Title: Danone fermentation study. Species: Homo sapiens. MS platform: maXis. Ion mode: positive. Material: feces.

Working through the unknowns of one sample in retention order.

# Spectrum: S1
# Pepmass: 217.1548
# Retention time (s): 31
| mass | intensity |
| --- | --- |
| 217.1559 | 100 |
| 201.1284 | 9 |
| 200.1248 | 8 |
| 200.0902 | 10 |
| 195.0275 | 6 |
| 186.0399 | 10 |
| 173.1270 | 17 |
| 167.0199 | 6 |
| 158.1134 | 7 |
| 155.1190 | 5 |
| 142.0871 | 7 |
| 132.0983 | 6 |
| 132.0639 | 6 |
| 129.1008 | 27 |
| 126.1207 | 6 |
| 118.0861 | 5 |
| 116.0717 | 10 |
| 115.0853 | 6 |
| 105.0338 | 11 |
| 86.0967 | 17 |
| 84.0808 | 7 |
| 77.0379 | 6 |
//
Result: Tentative composition C10H21N2O3+. This spectrum alone may not be enough to confirm it.

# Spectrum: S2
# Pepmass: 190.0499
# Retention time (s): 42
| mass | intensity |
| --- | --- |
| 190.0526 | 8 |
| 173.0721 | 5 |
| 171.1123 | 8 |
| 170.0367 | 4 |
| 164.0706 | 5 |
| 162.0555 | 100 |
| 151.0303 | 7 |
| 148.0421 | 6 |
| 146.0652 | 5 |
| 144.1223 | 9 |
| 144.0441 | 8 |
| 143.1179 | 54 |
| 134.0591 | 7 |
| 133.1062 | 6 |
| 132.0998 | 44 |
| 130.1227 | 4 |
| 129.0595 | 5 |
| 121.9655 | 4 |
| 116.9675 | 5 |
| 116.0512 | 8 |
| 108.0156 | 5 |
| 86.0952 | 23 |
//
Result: Tentative composition C10H8NO3+. A better scan would help confirm this.

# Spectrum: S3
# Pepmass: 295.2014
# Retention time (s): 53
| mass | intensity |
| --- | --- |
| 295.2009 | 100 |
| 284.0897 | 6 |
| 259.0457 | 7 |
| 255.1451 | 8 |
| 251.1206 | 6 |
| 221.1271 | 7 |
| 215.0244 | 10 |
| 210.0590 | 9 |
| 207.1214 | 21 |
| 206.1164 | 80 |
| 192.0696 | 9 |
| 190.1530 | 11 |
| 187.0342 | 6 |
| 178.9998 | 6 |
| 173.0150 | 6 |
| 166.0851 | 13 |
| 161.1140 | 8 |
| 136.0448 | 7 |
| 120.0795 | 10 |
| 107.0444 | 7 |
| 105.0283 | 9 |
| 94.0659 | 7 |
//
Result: Low-mass fragments fit 94.0659 C6H8N+.

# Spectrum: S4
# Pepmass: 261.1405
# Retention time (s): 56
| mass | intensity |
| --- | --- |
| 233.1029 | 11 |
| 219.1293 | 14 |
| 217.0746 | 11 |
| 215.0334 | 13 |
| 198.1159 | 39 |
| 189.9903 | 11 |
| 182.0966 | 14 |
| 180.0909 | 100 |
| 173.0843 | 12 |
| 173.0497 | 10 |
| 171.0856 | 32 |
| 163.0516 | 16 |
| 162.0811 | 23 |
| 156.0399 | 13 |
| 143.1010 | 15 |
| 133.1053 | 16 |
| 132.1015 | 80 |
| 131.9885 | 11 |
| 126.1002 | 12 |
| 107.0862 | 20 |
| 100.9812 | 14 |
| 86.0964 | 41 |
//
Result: Mass differences fit C2H2O to 219.1293. Low-mass fragments fit 107.0862 C8H11+, 86.0964 C5H12N+.

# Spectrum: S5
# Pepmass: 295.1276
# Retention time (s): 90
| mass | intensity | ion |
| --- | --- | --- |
| 287.0557 | 11 |  |
| 250.0686 | 10 |  |
| 239.0872 | 12 |  |
| 233.1331 | 8 |  |
| 232.0937 | 14 |  |
| 220.0854 | 10 | C11H12N2O3+• |
| 215.0179 | 12 |  |
| 212.1151 | 10 | C10H16N2O3+• |
| 198.0131 | 9 |  |
| 197.0106 | 13 |  |
| 191.1181 | 21 | C11H15N2O+ |
| 179.1074 | 8 | C11H15O2+ |
| 167.0951 | 17 |  |
| 167.0260 | 10 |  |
| 166.0862 | 78 | C9H12NO2+ |
| 139.0361 | 12 |  |
| 137.0734 | 11 |  |
| 137.0441 | 10 | C4H9O5+ |
| 136.0756 | 100 | C8H10NO+ |
| 121.0624 | 8 |  |
| 120.0801 | 76 | C8H10N+ |
| 107.0546 | 11 |  |
//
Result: Tentatively Glutamylphenylalanine, NC(CCC(=O)NC(Cc1ccccc1)C(=O)O)C(=O)O (C14H18N2O5, [M+H]+). Likely class: Carboxylic acids and derivatives. A better scan would help confirm this. Estimated probability 0.52.
Structure candidates for C14H18N2O5 [M+H]+, most likely first: Glutamylphenylalanine, NC(CCC(=O)NC(Cc1ccccc1)C(=O)O)C(=O)O, p=0.52; other, p=0.48

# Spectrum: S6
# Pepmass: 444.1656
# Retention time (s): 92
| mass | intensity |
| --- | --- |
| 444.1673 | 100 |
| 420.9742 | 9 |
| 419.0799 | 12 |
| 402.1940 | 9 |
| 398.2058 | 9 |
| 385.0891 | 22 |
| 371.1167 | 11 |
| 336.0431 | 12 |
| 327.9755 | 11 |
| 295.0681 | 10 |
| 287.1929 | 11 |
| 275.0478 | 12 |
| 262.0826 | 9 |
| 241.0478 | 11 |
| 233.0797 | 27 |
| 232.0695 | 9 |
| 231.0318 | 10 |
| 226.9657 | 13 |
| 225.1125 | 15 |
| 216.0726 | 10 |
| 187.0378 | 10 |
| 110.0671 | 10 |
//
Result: Tentative composition C23H26NO8+.

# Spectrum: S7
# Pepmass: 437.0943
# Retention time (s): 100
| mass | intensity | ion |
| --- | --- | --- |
| 435.1708 | 10 |  |
| 414.0088 | 6 |  |
| 407.0271 | 9 |  |
| 373.2432 | 10 |  |
| 365.1279 | 7 |  |
| 360.1747 | 6 |  |
| 339.9657 | 7 |  |
| 339.0830 | 9 |  |
| 334.0881 | 8 |  |
| 292.1583 | 9 |  |
| 282.0409 | 7 | C15H8NO5+ |
| 269.1540 | 11 |  |
| 246.0022 | 6 |  |
| 239.1276 | 8 |  |
| 233.0775 | 30 |  |
| 231.0472 | 12 |  |
| 230.0406 | 100 |  |
| 225.1151 | 11 | C15H15NO+• |
| 209.0119 | 7 |  |
| 208.0662 | 7 |  |
| 192.8905 | 7 |  |
| 97.0294 | 6 | C5H5O2+ |
//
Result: C20H18N2NaO8+; most likely C10H9NO4 as [2M+Na]+. No structure assigned. This ion alone may not settle the call. Estimated probability 0.83.

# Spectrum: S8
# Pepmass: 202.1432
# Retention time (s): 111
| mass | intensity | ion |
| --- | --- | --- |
| 202.1448 | 45 | C10H20NO3+ (precursor) |
| 187.0997 | 6 |  |
| 183.0236 | 6 |  |
| 179.0012 | 7 |  |
| 171.0947 | 5 |  |
| 162.0502 | 8 |  |
| 161.0142 | 6 |  |
| 160.0693 | 6 |  |
| 158.1068 | 6 |  |
| 158.0930 | 6 |  |
| 158.0119 | 5 |  |
| 156.1386 | 100 | C9H18NO+ loss of CH2O2 |
| 156.1129 | 7 |  |
| 156.0540 | 6 |  |
| 147.1238 | 5 |  |
| 144.9566 | 5 |  |
| 137.0262 | 5 |  |
| 135.0822 | 8 |  |
| 112.1148 | 7 |  |
| 97.0975 | 5 |  |
| 95.0823 | 7 |  |
| 90.0530 | 6 |  |
//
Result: Tentative composition C10H20NO3+. Estimated probability 0.85.

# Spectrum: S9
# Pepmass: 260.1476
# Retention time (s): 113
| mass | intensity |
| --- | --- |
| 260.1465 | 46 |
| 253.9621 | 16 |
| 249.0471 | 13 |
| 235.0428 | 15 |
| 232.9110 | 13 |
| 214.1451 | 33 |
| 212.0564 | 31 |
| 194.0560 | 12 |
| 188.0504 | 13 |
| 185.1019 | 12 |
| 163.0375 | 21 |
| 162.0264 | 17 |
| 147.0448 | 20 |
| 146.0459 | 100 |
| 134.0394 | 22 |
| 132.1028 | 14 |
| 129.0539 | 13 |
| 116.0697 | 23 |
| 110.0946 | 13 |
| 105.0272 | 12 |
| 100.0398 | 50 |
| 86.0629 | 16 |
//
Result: Ion formula C12H22NO5+; adduct and structure open. A better scan would help confirm this.

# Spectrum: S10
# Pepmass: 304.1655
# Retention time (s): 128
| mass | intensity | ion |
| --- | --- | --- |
| 304.1649 | 71 | C16H22N3O3+ (precursor) |
| 302.1933 | 18 |  |
| 302.1126 | 19 |  |
| 288.1405 | 12 |  |
| 287.1382 | 97 | C16H19N2O3+ loss of NH3 |
| 258.1599 | 16 | C15H20N3O+ loss of CH2O2 |
| 215.0256 | 12 |  |
| 205.0947 | 50 |  |
| 188.0697 | 60 | C11H10NO2+ |
| 166.0859 | 12 | C9H12NO2+ |
| 160.0942 | 17 |  |
| 159.0923 | 100 | C10H11N2+ |
| 159.0687 | 15 | C10H9NO+• |
| 155.0372 | 12 |  |
| 154.1183 | 15 |  |
| 146.0795 | 16 |  |
| 146.0613 | 22 |  |
| 144.0786 | 30 |  |
| 132.1002 | 21 |  |
| 132.0832 | 29 |  |
| 130.0656 | 23 | C9H8N+ |
| 123.0468 | 12 |  |
//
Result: C16H22N3O3+; most likely C16H21N3O3 as [M+H]+. No structure assigned. A better scan would help confirm this. Estimated probability 0.76.
Structure candidates for C16H21N3O3 [M+H]+, most likely first: tryptophylvaline, CC(C)C(NC(=O)C(N)Cc1c[nH]c2ccccc12)C(=O)O, p=0.15; Val-trp, CC(C)C(N)C(=O)NC(Cc1c[nH]c2ccccc12)C(=O)O, p=0.03; 2-(2-aminopentanoylamino)-3-(1H-indol-3-yl)propanoic acid, CCCC(N)C(=O)NC(Cc1c[nH]c2ccccc12)C(=O)O, p=0.03; other, p=0.79

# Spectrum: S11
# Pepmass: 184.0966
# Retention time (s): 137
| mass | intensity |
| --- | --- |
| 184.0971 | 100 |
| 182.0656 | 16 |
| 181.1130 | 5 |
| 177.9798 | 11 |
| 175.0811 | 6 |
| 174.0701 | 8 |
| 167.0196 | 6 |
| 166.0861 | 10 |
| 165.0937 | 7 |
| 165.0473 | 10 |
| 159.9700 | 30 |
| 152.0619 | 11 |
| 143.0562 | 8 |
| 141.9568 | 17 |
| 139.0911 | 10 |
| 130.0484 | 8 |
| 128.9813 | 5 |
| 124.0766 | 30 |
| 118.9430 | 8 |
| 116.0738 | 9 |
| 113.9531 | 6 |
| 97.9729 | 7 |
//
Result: C9H14NO3+; most likely C9H13NO3 as [M+H]+. No structure assigned.

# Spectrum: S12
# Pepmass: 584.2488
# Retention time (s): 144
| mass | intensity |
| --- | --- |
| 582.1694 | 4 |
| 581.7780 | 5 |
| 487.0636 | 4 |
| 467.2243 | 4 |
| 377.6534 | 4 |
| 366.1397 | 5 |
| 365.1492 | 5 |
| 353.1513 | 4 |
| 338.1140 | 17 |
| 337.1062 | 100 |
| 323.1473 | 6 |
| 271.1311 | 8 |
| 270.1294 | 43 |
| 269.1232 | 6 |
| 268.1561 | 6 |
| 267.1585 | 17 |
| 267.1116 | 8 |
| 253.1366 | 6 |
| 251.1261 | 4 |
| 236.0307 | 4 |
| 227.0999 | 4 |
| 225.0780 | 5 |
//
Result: Candidate ion formulas, none certain: C23H42N3O12S+ (90% of fragment height).

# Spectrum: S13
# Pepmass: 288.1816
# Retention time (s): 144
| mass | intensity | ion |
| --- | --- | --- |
| 288.1814 | 35 | C14H26NO5+ (precursor) |
| 277.0938 | 5 |  |
| 269.1446 | 6 |  |
| 259.2782 | 7 |  |
| 246.1314 | 5 |  |
| 243.8111 | 5 |  |
| 242.1728 | 25 |  |
| 240.1440 | 6 |  |
| 237.0634 | 7 |  |
| 228.1131 | 6 |  |
| 221.0117 | 5 |  |
| 219.1372 | 5 |  |
| 218.1703 | 5 |  |
| 215.0246 | 5 |  |
| 208.1471 | 5 |  |
| 174.0756 | 100 | C7H12NO4+ |
| 168.0779 | 6 |  |
| 142.1296 | 5 |  |
| 128.0701 | 33 | C6H10NO2+ |
| 127.0439 | 8 |  |
| 99.1176 | 5 | C7H15+ |
| 82.0633 | 9 |  |
//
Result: Tentative composition C14H26NO5+. A better scan would help confirm this. Estimated probability 0.73.

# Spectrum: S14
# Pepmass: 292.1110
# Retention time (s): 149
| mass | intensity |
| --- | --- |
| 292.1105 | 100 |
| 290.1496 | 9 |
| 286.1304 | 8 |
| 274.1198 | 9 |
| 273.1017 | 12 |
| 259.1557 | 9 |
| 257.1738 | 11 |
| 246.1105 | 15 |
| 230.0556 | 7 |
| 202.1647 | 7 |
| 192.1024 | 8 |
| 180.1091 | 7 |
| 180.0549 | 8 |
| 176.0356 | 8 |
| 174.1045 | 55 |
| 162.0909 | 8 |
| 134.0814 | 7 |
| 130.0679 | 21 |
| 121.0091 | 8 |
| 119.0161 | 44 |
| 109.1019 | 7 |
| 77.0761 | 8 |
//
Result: C14H18N3O2S+; most likely C14H17N3O2S as [M+H]+. No structure assigned.

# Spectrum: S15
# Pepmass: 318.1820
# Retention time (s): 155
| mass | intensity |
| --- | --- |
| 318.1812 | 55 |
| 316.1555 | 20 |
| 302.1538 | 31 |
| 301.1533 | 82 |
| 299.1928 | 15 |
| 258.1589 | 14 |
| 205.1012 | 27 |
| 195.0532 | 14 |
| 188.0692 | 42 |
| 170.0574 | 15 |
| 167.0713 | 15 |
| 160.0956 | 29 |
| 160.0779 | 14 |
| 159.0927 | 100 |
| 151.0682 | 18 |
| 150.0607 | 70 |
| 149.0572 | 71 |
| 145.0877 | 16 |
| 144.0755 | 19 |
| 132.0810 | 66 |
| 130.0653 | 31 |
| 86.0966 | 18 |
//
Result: C17H24N3O3+; most likely C17H23N3O3 as [M+H]+. No structure assigned.

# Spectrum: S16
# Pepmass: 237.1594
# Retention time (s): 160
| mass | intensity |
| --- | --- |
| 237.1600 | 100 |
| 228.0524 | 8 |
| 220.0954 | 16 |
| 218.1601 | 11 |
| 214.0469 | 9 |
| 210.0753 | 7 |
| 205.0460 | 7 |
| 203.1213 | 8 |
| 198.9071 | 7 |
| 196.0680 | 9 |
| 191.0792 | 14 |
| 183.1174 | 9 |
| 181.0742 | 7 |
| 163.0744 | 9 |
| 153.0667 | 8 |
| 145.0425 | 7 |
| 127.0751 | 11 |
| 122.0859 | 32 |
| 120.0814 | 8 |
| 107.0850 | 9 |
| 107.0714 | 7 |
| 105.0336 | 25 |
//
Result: Low-mass fragments fit 120.0814 C8H10N+, 107.0850 C8H11+.

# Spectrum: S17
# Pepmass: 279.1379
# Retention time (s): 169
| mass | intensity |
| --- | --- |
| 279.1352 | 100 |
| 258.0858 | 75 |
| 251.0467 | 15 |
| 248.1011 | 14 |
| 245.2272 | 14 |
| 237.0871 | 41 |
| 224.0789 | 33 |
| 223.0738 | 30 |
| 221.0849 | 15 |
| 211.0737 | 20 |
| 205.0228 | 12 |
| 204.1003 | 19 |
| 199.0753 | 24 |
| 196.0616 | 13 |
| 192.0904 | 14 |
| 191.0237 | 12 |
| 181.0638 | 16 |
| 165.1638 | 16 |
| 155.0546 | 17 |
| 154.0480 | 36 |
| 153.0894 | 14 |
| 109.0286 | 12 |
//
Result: Low-mass fragments fit 109.0286 C6H5O2+.

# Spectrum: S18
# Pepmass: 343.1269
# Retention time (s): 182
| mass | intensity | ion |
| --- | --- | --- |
| 343.1264 | 25 | C18H19N2O5+ (precursor) |
| 341.2443 | 8 |  |
| 341.1187 | 4 |  |
| 326.1228 | 7 |  |
| 325.1158 | 17 |  |
| 291.0855 | 7 |  |
| 282.1274 | 6 |  |
| 267.1527 | 7 |  |
| 258.1580 | 4 |  |
| 242.1234 | 4 |  |
| 223.0752 | 4 | C15H11O2+ |
| 215.1806 | 4 |  |
| 198.0253 | 4 |  |
| 181.0492 | 14 | C9H9O4+ |
| 177.1355 | 5 |  |
| 177.0934 | 5 |  |
| 175.1055 | 4 |  |
| 164.0812 | 9 |  |
| 163.0753 | 100 | C10H11O2+ |
| 161.1348 | 4 |  |
| 157.0974 | 5 | C7H13N2O2+ |
| 105.0334 | 28 | C7H5O+ |
//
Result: C18H19N2O5+; most likely C18H18N2O5 as [M+H]+. No structure assigned. A better scan would help confirm this. Estimated probability 0.75.

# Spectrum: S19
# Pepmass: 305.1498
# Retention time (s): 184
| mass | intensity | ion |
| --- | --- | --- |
| 305.1486 | 94 | C16H21N2O4+ (precursor) |
| 303.1263 | 20 |  |
| 288.1453 | 16 |  |
| 287.1396 | 100 | C16H19N2O3+ loss of H2O |
| 267.0841 | 7 |  |
| 258.1097 | 13 |  |
| 257.1271 | 10 |  |
| 246.1358 | 6 |  |
| 245.1289 | 44 | C14H17N2O2+ loss of C2H4O2 |
| 243.1419 | 5 |  |
| 242.1161 | 7 |  |
| 229.1405 | 4 |  |
| 217.1317 | 10 |  |
| 215.0233 | 5 |  |
| 214.1224 | 5 | C14H16NO+ loss of C2H5NO3 |
| 200.1069 | 5 | C13H14NO+ |
| 175.1206 | 5 |  |
| 172.0616 | 5 |  |
| 145.0929 | 6 |  |
| 124.0750 | 5 | C7H10NO+ |
| 107.0489 | 8 | C7H7O+ |
| 94.0653 | 5 | C6H8N+ |
//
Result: C16H21N2O4+; most likely C16H20N2O4 as [M+H]+. No structure assigned. Estimated probability 0.83.
Structure candidates for C16H20N2O4 [M+H]+, most likely first: CCC1C(=O)NC(C=C2NC(=O)C(CCC(=O)O)=C2C)=C1C, p=0.06; CCC1=C(C=C2NC(=O)C(CCC(=O)O)=C2C)NC(=O)C1C, p=0.04; other, p=0.90

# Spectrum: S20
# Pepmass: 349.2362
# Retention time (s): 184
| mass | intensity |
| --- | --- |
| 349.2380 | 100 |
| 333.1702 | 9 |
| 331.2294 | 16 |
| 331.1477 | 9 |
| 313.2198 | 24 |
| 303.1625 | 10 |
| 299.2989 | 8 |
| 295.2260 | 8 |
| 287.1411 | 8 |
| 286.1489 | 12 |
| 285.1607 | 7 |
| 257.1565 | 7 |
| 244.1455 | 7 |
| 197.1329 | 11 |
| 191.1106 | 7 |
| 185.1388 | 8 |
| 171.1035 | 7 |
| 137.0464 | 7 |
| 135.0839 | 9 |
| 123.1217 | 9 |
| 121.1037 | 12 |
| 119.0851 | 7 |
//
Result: Low-mass fragments fit 119.0851 C9H11+.

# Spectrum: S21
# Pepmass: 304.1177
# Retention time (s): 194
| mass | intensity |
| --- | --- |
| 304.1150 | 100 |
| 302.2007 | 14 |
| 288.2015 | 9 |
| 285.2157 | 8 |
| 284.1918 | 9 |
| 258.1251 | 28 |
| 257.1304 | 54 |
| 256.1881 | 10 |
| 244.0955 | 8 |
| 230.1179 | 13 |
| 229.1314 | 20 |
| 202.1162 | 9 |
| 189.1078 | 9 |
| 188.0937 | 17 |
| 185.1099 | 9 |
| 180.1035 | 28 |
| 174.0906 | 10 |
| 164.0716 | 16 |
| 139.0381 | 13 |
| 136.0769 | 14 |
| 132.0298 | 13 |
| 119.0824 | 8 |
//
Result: Mass differences fit C2H4O2 to 244.0955, C2H2O3 to 230.1179.

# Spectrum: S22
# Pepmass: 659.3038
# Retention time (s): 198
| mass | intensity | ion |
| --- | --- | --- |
| 659.3068 | 13 | C34H44N4NaO8+ (precursor) |
| 657.2797 | 4 |  |
| 656.3028 | 4 |  |
| 656.2346 | 3 |  |
| 569.2003 | 3 |  |
| 541.2675 | 3 |  |
| 390.1875 | 3 |  |
| 351.2138 | 3 |  |
| 349.1961 | 3 |  |
| 343.1539 | 3 |  |
| 342.1490 | 20 |  |
| 341.1463 | 100 |  |
| 337.1085 | 3 |  |
| 319.1619 | 4 |  |
| 310.1014 | 3 |  |
| 295.1554 | 3 |  |
| 233.0849 | 3 |  |
| 217.0737 | 8 | C13H10N2Na+ |
| 176.0494 | 3 |  |
| 166.0875 | 3 |  |
| 154.0840 | 3 |  |
| 147.0702 | 3 |  |
//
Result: C34H44N4NaO8+; most likely C17H22N2O4 as [2M+Na]+. No structure assigned. This ion alone may not settle the call. Estimated probability 0.89.
